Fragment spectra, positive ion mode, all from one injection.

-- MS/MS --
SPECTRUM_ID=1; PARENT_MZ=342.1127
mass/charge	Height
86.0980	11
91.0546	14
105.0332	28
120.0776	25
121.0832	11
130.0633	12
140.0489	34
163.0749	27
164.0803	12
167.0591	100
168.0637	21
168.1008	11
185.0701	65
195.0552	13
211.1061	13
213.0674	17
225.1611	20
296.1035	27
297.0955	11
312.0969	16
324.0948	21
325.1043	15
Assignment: Precursor loses CH2O to 312.0969, CH2O2 to 296.1035, C5H7NO3 to 213.0674. By mass alone: 91.0546 C7H7+. Formula: undetermined. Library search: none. Elutes at 279 s.

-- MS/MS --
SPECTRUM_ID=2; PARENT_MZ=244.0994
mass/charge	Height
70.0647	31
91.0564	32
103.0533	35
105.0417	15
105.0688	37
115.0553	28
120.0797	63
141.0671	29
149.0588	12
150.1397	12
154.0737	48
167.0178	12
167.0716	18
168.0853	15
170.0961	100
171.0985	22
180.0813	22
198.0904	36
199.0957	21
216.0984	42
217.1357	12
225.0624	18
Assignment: Likely formula C14H13NO3 ([M+H]+, ion C14H14NO3+). Elutes at 281 s.

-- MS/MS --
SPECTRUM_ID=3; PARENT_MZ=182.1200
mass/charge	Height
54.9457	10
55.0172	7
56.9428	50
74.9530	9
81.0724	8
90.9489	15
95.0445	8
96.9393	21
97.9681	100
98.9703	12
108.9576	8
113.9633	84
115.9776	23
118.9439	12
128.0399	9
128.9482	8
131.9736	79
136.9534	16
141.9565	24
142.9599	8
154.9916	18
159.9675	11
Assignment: Formula: undetermined. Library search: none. Elutes at 285 s.

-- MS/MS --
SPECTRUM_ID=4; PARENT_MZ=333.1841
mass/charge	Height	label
103.0530	16	C8H7+
105.0707	14	C8H9+
112.1128	20	C7H14N+
116.0495	17	C8H6N+
117.0691	22	C9H9+
120.0801	100	C8H10N+
144.0441	63	C9H6NO+
146.0947	28
169.0960	25	C8H13N2O2+
177.0986	15
182.0852	20
188.0713	15	C11H10NO2+
192.1014	39	C11H14NO2+
193.0687	16
193.1058	14
245.1038	33	C14H15NO3+•
259.1792	20	C16H23N2O+ (loss of C2H2O3)
261.0352	14
273.1028	17
273.1471	22	C17H21O3+ (loss of CH4N2O)
305.1887	52
306.1916	20
Assignment: Best ion formula, uncertain: C18H25N2O4+. Estimated probability 0.67. Elutes at 288 s.

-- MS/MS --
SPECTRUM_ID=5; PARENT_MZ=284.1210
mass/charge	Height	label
115.0543	19	C9H7+
116.0547	5
117.0573	5
120.0794	4
121.0993	2
132.0584	2
140.0490	16	C10H6N+
141.0538	5
142.0636	6
144.0813	3
153.9956	3
155.0590	3	C10H7N2+
166.0831	3
167.0603	15	C11H7N2+
168.0685	3	C11H8N2+•
169.0736	4
185.0670	2
239.0848	3
255.0930	3
256.0990	10	C18H12N2+•
282.0988	7
284.1178	100	precursor
Assignment: Likely formula C19H13N3 ([M+H]+, ion C19H14N3+). Estimated probability 0.89. Elutes at 289 s.
Structure candidates for C19H13N3 [M+H]+, most likely first: Eudistomin U, c1ccc2c(-c3nccc4c3[nH]c3ccccc34)c[nH]c2c1 (0.32); Marinoquinoline E, c1ccc2c(c1)nc(-c1c[nH]c3ccccc13)c1[nH]ccc12 (0.19); 1-(2H-indol-3-yl)-9H-pyrido[3,4-b]indole, c1ccc2c(c1)=NCC=2c1nccc2c1[nH]c1ccccc12 (0.05); other (0.44)

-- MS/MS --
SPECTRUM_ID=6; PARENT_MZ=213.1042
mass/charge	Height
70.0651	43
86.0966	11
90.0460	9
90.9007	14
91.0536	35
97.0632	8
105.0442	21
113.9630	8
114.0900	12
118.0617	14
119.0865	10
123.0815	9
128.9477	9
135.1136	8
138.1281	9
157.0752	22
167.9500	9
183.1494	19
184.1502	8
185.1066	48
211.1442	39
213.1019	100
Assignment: Likely formula C13H12N2O ([M+H]+, ion C13H13N2O+). Elutes at 292 s.

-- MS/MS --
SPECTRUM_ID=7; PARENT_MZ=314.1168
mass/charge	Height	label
86.0954	17
120.0802	8	C8H10N+
140.0490	43	C10H6N+
144.0430	8	C9H6NO+
167.0599	100	C11H7N2+
168.0653	23
169.0693	9
181.0744	13	C12H9N2+
185.0713	59	C11H9N2O+
185.1179	6
186.0750	6
198.1487	18
209.0686	5
213.0663	34	C12H9N2O2+
214.0702	14
227.0828	11
252.0753	6	C14H10N3O2+ (loss of C2H6O2)
267.0771	11	C15H11N2O3+ (loss of CH5NO)
268.1077	42	C15H14N3O2+ (loss of CH2O2)
269.1104	10
273.1450	9
296.0988	17
Assignment: [M+H]+ of C16H15N3O4; best candidate, uncertain: CC(O)C(NC(=O)c1cc2c(cn1)[nH]c1ccccc12)C(=O)O. Estimated probability 0.55. Elutes at 294 s.
Structure candidates for C16H15N3O4 [M+H]+, most likely first: CC(O)C(NC(=O)c1cc2c(cn1)[nH]c1ccccc12)C(=O)O (0.55); CC(O)C(NC(=O)c1nccc2c1[nH]c1ccccc12)C(=O)O (in silico) (0.04); other (0.41)

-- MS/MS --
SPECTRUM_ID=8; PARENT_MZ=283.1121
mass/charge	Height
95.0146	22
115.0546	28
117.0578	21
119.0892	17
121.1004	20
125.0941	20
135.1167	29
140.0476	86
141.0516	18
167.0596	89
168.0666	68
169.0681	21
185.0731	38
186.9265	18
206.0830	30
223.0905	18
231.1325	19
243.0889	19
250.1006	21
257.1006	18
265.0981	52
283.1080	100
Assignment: Best ion formula, uncertain: C16H15N2O3+. A better scan would help confirm this. Elutes at 298 s.

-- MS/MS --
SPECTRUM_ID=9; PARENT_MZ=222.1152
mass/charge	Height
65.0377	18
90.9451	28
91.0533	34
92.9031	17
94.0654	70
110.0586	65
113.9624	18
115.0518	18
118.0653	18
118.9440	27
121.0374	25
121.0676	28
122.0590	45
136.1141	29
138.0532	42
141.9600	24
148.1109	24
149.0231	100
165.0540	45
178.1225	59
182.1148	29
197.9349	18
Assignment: Likely formula C12H15NO3 ([M+H]+, ion C12H16NO3+). Elutes at 303 s.

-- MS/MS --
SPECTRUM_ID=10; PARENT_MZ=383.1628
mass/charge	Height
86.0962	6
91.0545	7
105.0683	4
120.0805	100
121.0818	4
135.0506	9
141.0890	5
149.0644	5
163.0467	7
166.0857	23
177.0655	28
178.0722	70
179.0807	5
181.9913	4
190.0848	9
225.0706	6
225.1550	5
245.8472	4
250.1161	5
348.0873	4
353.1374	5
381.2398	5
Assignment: By mass alone: 120.0805 C8H10N+, 91.0545 C7H7+, 86.0962 C5H12N+. Often a marker: 120.0805 (phenylalanine immonium); isomers are possible. Formula: undetermined. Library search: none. Elutes at 304 s.

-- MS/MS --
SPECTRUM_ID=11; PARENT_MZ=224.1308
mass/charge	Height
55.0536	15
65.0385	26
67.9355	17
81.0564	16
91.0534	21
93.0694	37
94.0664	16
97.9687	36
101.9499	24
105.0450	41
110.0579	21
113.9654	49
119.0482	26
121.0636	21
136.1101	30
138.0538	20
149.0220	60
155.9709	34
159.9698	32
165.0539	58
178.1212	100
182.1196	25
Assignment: Best ion formula, uncertain: C12H18NO3+. Elutes at 307 s.

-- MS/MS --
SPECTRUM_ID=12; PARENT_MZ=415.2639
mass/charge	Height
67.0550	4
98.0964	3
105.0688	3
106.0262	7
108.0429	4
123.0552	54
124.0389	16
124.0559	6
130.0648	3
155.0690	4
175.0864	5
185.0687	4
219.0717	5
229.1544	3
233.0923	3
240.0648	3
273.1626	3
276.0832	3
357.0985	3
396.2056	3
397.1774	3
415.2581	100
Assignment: By mass alone: 130.0648 C9H8N+, 98.0964 C6H12N+, 67.0550 C5H7+. Formula: undetermined. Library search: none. Elutes at 308 s.

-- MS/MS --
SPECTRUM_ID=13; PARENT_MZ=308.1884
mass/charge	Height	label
91.0534	11	C7H7+
92.0497	8	C6H6N+
107.0495	9	C7H7O+
115.0526	9
119.0476	15
120.0801	11	C8H10N+
123.0419	18
127.1099	15
136.0756	94	C8H10NO+
136.1104	8
137.0783	10
144.0421	12
147.0435	6	C9H7O2+
165.0530	100
174.0895	8
179.0822	7
182.0808	57	C9H12NO3+
263.0794	16
264.1718	26	C16H24O3+•
266.1331	7
282.0901	11
289.0941	9
Assignment: Ion formula C17H26NO4+; adduct and structure open. A better scan would help confirm this. Estimated probability 0.98. Elutes at 311 s.

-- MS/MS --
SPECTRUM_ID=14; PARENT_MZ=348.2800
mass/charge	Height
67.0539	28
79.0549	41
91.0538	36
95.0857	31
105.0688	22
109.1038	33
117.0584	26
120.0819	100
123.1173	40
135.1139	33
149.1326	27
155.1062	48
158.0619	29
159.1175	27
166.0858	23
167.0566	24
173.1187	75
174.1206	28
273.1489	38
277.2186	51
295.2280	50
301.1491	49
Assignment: By mass alone: 123.1173 C9H15+, 95.0857 C7H11+, 91.0538 C7H7+, 79.0549 C6H7+, 67.0539 C5H7+. Often a marker: 91.0538 (benzyl or tropylium); isomers are possible. Formula: undetermined. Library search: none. Elutes at 317 s.

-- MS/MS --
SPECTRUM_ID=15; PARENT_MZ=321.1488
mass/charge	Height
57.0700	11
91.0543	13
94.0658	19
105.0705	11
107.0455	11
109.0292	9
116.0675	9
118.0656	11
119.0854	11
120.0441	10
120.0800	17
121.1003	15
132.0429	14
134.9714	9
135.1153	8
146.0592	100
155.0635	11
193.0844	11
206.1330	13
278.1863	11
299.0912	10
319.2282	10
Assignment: Precursor loses C8H13NO5 to 118.0656. By mass alone: 121.1003 C9H13+, 120.0800 C8H10N+, 119.0854 C9H11+, 118.0656 C8H8N+, 109.0292 C6H5O2+, 105.0705 C8H9+, 94.0658 C6H8N+, 91.0543 C7H7+, 57.0700 C4H9+. Often a marker: 120.0800 (phenylalanine immonium); isomers are possible. Formula: undetermined. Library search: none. Elutes at 322 s.

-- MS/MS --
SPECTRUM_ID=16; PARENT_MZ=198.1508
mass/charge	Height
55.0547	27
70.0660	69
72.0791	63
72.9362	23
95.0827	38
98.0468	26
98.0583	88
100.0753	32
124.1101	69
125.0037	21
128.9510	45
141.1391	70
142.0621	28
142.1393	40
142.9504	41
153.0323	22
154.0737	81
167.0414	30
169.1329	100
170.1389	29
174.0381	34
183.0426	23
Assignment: Likely formula C11H19NO2 ([M+H]+, ion C11H20NO2+). Much of the strong signal is not assigned to this ion. Elutes at 332 s.

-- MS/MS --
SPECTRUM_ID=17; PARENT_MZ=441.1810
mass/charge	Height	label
86.0962	8	C5H12N+
109.0997	6
116.0684	5
120.0796	11	C8H10N+
133.1024	8
144.0441	6	C9H6NO+
167.0613	43
185.0712	47	C11H9N2O+
186.0754	9
190.0517	9
195.0551	7	C12H7N2O+
213.0635	22	C9H11NO5+•
229.0609	6	C12H9N2O3+
248.1193	9
266.1290	100	C16H16N3O+
267.1310	13
294.1214	33	C17H16N3O2+
295.1272	15
324.1321	6	C18H18N3O3+
398.2311	19
406.2296	6
441.1776	19	precursor
Assignment: Likely formula C22H24N4O6 ([M+H]+, ion C22H25N4O6+). A better scan would help confirm this. Estimated probability 0.91. Elutes at 334 s.
Structure candidates for C22H24N4O6 [M+H]+, most likely first: CC(C)C(NC(=O)c1cc2c(cn1)[nH]c1ccccc12)C(=O)NC(CCC(=O)O)C(=O)O (in silico) (0.19); other (0.81)

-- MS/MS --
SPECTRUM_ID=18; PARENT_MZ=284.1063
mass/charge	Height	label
69.0688	4
79.0537	3
91.0529	6
103.0510	4
109.1018	9
121.0296	4
140.0491	69	C10H6N+
141.0513	6
167.0601	100	C11H7N2+
168.0611	9
185.0712	32	C11H9N2O+ (loss of C4H5NO2)
186.0753	5
195.0535	10	C12H7N2O+ (loss of C3H7NO2)
198.0930	3
208.0875	6
213.0659	21	C12H9N2O2+ (loss of C3H5NO)
214.0706	9
223.0881	5
238.0987	58	C14H12N3O+ (loss of CH2O2)
239.1010	12
265.0911	4
284.1044	15	precursor
Assignment: [M+H]+ of C15H13N3O3; best candidate, uncertain: 2-(9H-pyrido[3,4-b]indole-3-carbonylamino)propanoic acid, CC(NC(=O)c1cc2c(cn1)[nH]c1ccccc12)C(=O)O. Estimated probability 0.61. Elutes at 335 s.
Structure candidates for C15H13N3O3 [M+H]+, most likely first: 2-(9H-pyrido[3,4-b]indole-3-carbonylamino)propanoic acid, CC(NC(=O)c1cc2c(cn1)[nH]c1ccccc12)C(=O)O (0.61); CC(NC(=O)c1nccc2c1[nH]c1ccccc12)C(=O)O (in silico) (0.05); other (0.34)

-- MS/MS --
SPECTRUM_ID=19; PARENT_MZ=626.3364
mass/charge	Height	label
70.0647	16	C4H8N+
116.0688	13
120.0810	13	C8H10N+
178.0606	17	C8H8N3O2+
183.1481	62	C10H19N2O+
188.0464	22	C11H8O3+•
206.0558	32	C9H8N3O3+
207.0573	13
211.1433	29	C11H19N2O2+
273.1354	100
274.1364	17
301.1299	35	C15H17N4O3+
302.1335	13
326.2068	92
327.2100	12
353.2266	7
398.1809	45	C20H24N5O4+
399.1853	16
483.2674	9
511.2643	51
512.2676	27	C30H34N5O3+
624.3309	7
Assignment: Likely formula C31H43N7O7 ([M+H]+, ion C31H44N7O7+). Estimated probability 0.73. Elutes at 338 s.

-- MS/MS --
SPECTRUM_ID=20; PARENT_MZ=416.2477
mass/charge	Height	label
95.0861	2	C7H11+
107.0848	4	C8H11+
124.0383	2	C6H6NO2+
133.1006	3	C10H13+
135.1168	5	C10H15+
147.1157	2	C11H15+
148.0400	2	C8H6NO2+
149.0206	4
158.0590	2	C10H8NO+
176.0333	29	C9H6NO3+
177.0399	6
178.0486	5	C9H8NO3+
189.1642	4	C14H21+
190.0498	3	C10H8NO3+
207.1745	3	C14H23O+
208.0592	7	C10H10NO4+
209.0671	2
215.0607	3
230.0794	3	C13H12NO3+
384.2125	5
397.2485	3
416.2423	100	precursor
Assignment: Likely formula C24H33NO5 ([M+H]+, ion C24H34NO5+). Estimated probability 0.88. Elutes at 341 s.
Structure candidates for C24H33NO5 [M+H]+, most likely first: COC1NC(=O)c2cc(O)c3c(c21)OC1(C3)C(C)CCC2C(C)(C)C(O)CCC21C (in silico) (0.13); COC1NC(=O)c2cc(O)c3c(c21)OC12CCC(O)C(C)(C)C1CCC(C)C2(C)C3 (0.05); other (0.82)

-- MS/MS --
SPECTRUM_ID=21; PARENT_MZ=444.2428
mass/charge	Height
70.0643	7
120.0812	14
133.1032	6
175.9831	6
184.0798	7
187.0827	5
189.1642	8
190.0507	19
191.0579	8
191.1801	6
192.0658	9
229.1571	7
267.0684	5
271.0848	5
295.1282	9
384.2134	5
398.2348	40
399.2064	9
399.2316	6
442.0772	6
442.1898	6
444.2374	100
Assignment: Likely formula C25H33NO6 ([M+H]+, ion C25H34NO6+). Elutes at 342 s.

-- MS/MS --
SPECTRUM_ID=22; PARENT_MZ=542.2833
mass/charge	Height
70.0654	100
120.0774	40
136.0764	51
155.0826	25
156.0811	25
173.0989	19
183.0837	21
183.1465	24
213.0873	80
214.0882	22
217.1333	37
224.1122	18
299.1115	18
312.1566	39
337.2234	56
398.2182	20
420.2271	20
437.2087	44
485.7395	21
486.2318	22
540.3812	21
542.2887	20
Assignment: By mass alone: 156.0811 C11H10N+, 136.0764 C8H10NO+, 70.0654 C4H8N+. Often a marker: 136.0764 (tyrosine immonium), 70.0654 (proline immonium); isomers are possible. Formula: undetermined. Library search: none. Elutes at 345 s.

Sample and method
Acquired on: Xevo G2 Q-Tof
Run type: medium control
Data set: Stachybotrys at
MassIVE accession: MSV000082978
